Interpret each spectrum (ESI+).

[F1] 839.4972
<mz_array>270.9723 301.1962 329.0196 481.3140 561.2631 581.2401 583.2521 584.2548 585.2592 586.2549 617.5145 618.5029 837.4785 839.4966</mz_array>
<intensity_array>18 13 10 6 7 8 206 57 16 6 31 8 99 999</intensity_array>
<annotation>"" "" "" "" "" "" "C30H40NaO10+" "" "" "" "" "" "" "precursor"</annotation>
Annotation: Likely formula C46H72O12 ([M+Na]+, ion C46H72NaO12+). Likely class: Steroids and steroid derivatives. Eluted at 12.1 min.

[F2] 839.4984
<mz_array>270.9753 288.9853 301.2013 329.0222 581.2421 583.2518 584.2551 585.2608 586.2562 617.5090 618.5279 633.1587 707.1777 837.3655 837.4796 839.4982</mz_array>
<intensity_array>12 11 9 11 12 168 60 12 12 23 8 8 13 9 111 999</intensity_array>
<annotation>"" "" "C16H29O5+" "" "" "C30H40NaO10+" "" "" "" "" "" "" "" "" "" "precursor"</annotation>
Annotation: Best ion formula, uncertain: C46H72NaO12+. Likely class: Steroids and steroid derivatives. Eluted at 11.8 min.

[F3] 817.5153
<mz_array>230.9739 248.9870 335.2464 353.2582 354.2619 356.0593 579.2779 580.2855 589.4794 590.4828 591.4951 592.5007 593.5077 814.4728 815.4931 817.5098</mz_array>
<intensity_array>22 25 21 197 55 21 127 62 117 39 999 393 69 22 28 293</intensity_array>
<annotation>"" "" "" "" "" "" "C30H43O11+" "" "" "" "" "" "C44H65+" "" "" "precursor"</annotation>
Annotation: Best ion formula, uncertain: C46H73O12+. Likely class: Steroids and steroid derivatives. Another ion of the same compound would help confirm this. Eluted at 12.1 min.

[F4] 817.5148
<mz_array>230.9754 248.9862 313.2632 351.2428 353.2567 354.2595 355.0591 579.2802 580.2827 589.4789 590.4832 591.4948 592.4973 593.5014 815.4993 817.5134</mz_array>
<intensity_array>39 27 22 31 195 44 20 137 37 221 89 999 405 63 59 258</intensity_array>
<annotation>"" "" "" "" "" "" "" "C30H43O11+" "" "" "" "" "" "" "" "precursor"</annotation>
Annotation: Best ion formula, uncertain: C46H73O12+. Another ion of the same compound would help confirm this. Eluted at 12.1 min.

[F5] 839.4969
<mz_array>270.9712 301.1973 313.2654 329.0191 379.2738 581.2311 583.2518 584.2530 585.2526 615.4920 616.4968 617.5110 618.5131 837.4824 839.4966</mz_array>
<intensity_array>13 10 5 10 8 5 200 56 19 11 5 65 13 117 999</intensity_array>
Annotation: Best ion formula, uncertain: C46H72NaO12+. Eluted at 12.1 min.

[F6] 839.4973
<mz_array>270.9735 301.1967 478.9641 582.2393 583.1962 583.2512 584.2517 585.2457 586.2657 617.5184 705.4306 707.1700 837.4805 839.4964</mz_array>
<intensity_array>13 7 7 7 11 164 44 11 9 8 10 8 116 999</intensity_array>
<annotation>"" "" "" "" "" "C30H40NaO10+" "" "" "" "C39H69O5+" "" "" "" "precursor"</annotation>
Annotation: Best ion formula, uncertain: C46H72NaO12+. Likely class: Steroids and steroid derivatives. Eluted at 11.9 min.

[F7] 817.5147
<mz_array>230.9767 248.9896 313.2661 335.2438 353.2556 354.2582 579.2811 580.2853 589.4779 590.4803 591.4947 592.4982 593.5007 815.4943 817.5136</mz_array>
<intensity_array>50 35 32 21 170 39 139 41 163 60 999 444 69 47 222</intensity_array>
<annotation>"" "" "" "" "C17H37O7+" "" "C30H43O11+" "" "" "" "" "" "" "" "precursor"</annotation>
Annotation: Best ion formula, uncertain: C46H73O12+. Likely class: Steroids and steroid derivatives. Another ion of the same compound would help confirm this. Eluted at 12.1 min.

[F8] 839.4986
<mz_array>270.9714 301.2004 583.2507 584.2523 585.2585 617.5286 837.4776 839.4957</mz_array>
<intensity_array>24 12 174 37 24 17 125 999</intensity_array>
<annotation>"" "" "C30H40NaO10+" "" "" "" "" "precursor"</annotation>
Annotation: Likely formula C46H72O12 ([M+Na]+, ion C46H72NaO12+). Likely class: Steroids and steroid derivatives. Eluted at 11.8 min.

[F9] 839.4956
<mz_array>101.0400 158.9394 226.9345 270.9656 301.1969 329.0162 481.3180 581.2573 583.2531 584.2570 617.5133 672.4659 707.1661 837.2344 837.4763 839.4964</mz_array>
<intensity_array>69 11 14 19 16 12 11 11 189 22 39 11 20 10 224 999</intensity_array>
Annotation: Best ion formula, uncertain: C46H72NaO12+. Eluted at 11.4 min.

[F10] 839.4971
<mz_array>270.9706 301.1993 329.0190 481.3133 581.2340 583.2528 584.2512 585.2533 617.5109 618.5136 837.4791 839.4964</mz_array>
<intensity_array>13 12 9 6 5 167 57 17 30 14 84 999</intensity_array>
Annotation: Likely formula C46H72O12 ([M+Na]+, ion C46H72NaO12+). Eluted at 12.1 min.

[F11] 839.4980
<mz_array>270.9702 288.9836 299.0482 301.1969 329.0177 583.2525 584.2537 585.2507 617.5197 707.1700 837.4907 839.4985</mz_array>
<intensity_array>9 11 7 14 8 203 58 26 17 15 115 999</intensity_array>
<annotation>"" "C9H5O11+" "" "" "" "C30H40NaO10+" "" "" "" "" "" "precursor"</annotation>
Annotation: Likely formula C46H72O12 ([M+Na]+, ion C46H72NaO12+). Likely class: Steroids and steroid derivatives. Eluted at 11.8 min.

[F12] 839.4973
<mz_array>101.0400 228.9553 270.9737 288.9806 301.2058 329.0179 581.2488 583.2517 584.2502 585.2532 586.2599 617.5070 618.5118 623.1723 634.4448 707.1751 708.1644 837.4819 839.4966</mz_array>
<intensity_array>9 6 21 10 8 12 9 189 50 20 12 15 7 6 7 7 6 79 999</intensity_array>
<annotation>"" "" "" "" "" "" "" "C30H40NaO10+" "" "" "" "" "" "" "" "" "" "" "precursor"</annotation>
Annotation: Best ion formula, uncertain: C46H72NaO12+. Likely class: Steroids and steroid derivatives. Eluted at 11.9 min.

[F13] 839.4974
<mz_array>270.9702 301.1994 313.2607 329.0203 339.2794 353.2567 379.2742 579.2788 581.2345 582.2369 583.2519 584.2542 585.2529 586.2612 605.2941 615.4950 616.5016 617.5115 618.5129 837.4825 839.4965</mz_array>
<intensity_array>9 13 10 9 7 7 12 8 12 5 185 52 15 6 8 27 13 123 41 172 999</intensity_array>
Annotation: Best ion formula, uncertain: C46H72NaO12+. Eluted at 12.1 min.

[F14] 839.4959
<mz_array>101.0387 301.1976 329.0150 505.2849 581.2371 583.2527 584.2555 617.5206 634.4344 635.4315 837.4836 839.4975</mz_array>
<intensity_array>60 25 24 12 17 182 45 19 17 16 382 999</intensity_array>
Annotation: Best ion formula, uncertain: C46H72NaO12+. Eluted at 11.3 min.

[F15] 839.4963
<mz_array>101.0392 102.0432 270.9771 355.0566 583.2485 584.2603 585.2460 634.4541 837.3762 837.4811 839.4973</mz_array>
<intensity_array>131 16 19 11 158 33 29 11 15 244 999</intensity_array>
<annotation>"C8H5+" "" "" "" "C30H40NaO10+" "" "" "" "" "" "precursor"</annotation>
Annotation: Best ion formula, uncertain: C46H72NaO12+. Eluted at 11.4 min.

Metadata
Organism or sample type: Rivulariaceae (cyanobacteria)
Instrument: maXis
Preparation in this study: Cyanobacteria extracts and SPE fractions; UltiMate 3000 UPLC, Kinetex 1.7 um C18 column (50x2.1 mm), maXis Impact HD Q-TOF, ESI.
Method: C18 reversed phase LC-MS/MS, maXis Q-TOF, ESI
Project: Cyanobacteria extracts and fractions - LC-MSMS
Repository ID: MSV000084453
